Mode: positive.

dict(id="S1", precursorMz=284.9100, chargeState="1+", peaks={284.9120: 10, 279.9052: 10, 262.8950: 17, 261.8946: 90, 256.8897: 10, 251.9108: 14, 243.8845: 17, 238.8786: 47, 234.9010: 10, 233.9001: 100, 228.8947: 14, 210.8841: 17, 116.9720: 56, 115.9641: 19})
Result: Reads as inorganic or metal-containing ion. Estimated probability 0.80. RT = 6.2 min

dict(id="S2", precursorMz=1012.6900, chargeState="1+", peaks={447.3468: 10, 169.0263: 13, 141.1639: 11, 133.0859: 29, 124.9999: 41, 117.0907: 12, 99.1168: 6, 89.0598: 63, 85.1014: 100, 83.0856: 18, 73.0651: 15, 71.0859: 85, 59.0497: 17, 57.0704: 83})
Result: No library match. No confident formula. Fragments with one fitting formula: 141.1639 C10H21+, 99.1168 C7H15+, 89.0598 C4H9O2+, 85.1014 C6H13+, 83.0856 C6H11+, 73.0651 C4H9O+, 71.0859 C5H11+, 59.0497 C3H7O+, 57.0704 C4H9+. Commonly read as 89.0598 (polyethylene glycol unit), though other structures fit. RT = 6.2 min

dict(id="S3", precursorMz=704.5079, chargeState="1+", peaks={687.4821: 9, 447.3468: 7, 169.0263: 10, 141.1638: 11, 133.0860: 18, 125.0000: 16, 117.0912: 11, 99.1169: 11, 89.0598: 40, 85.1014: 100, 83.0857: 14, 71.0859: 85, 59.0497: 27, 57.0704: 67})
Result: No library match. Formula candidates: C33H76N3O8P2+ 0.19; C39H71NNaO8+ 0.11. Fragments with one fitting formula: 141.1638 C10H21+, 99.1169 C7H15+, 89.0598 C4H9O2+, 85.1014 C6H13+, 83.0857 C6H11+, 71.0859 C5H11+, 59.0497 C3H7O+, 57.0704 C4H9+. Commonly read as 89.0598 (polyethylene glycol unit), though other structures fit. RT = 6.3 min

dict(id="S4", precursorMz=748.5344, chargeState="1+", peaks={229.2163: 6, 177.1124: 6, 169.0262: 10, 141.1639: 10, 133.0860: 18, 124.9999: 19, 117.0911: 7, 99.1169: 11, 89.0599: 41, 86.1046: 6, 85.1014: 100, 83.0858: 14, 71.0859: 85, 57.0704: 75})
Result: [M+NH4]+ of C36H75O12P; probably CCCCCCCCCCOCCOCCOCCOCCOP(=O)(O)OCCOCCOCCOCCOCCCCCCCCCC or a near isomer. Likely class: Organic phosphoric acids and derivatives. Estimated probability 0.72. RT = 6.3 min.
Candidates for C36H75O12P [M+NH4]+, with the chance of each: CCCCCCCCCCOCCOCCOCCOCCOP(=O)(O)OCCOCCOCCOCCOCCCCCCCCCC: 0.72 | other: 0.28
Peaks: 229.2163 = C14H29O2+ | 177.1124 = C8H17O4+ | 169.0262 = C4H10O5P+ | 141.1639 = C10H21+ | 133.0860 = C6H13O3+ | 124.9999 = C2H6O4P+ | 117.0911 = C6H13O2+ | 99.1169 = C7H15+ | 89.0599 = C4H9O2+ | 85.1014 = C6H13+ | 83.0858 = C6H11+ | 71.0859 = C5H11+ | 57.0704 = C4H9+

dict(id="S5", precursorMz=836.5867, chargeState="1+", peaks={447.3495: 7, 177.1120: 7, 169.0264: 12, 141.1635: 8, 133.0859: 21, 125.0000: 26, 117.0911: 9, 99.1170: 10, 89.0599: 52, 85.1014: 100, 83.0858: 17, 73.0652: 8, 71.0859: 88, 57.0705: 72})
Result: Tentative composition C45H83NNaO11+. Another ion of the same compound would help confirm this. Estimated probability 0.60. RT = 6.3 min.
Peaks: 141.1635 = C10H21+ | 117.0911 = C6H13O2+ | 99.1170 = C7H15+ | 85.1014 = C6H13+ | 83.0858 = C6H11+ | 73.0652 = C4H9O+ | 71.0859 = C5H11+ | 57.0705 = C4H9+

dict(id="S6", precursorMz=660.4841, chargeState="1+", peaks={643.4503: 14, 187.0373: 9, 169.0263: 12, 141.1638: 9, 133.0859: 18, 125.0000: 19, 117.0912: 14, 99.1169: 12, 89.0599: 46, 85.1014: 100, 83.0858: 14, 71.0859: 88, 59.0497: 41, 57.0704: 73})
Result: Ion C32H71NO10P+, likely [M+NH4]+ of C32H67O10P; structure open. Estimated probability 0.78. RT = 6.3 min.
Candidates for C32H67O10P [M+NH4]+, with the chance of each: bis[2-[2-(2-decoxyethoxy)ethoxy]ethyl] hydrogen phosphate, CCCCCCCCCCOCCOCCOCCOP(=O)(O)OCCOCCOCCOCCCCCCCCCC: 0.43 | other: 0.57
Peaks: 187.0373 = C4H12O6P+ | 169.0263 = C4H10O5P+ | 141.1638 = C10H21+ | 133.0859 = C6H13O3+ | 125.0000 = C2H6O4P+ | 117.0912 = C6H13O2+ | 99.1169 = C7H15+ | 89.0599 = C4H9O2+ | 85.1014 = C6H13+ | 83.0858 = C6H11+ | 71.0859 = C5H11+ | 59.0497 = C3H7O+ | 57.0704 = C4H9+

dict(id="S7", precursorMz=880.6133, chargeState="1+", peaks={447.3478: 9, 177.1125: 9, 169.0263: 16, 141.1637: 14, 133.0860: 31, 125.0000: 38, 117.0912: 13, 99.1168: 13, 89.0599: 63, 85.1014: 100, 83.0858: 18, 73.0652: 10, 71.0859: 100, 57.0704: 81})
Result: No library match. No confident formula. Fragments with one fitting formula: 141.1637 C10H21+, 99.1168 C7H15+, 89.0599 C4H9O2+, 85.1014 C6H13+, 83.0858 C6H11+, 73.0652 C4H9O+, 71.0859 C5H11+, 57.0704 C4H9+. Commonly read as 89.0599 (polyethylene glycol unit), though other structures fit. RT = 6.3 min

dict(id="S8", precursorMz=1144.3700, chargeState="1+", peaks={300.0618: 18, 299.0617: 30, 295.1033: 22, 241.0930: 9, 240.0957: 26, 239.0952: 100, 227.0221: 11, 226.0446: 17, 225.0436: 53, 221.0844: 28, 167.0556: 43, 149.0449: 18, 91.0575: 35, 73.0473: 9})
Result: Reads as siloxane background ion. Estimated probability 0.95. RT = 6.3 min

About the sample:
Instrument: Q Exactive
This injection: extract: ethanol-water (9:1); run type: medium control; method: C18 reverse phase, positive ESI, Q Exactive
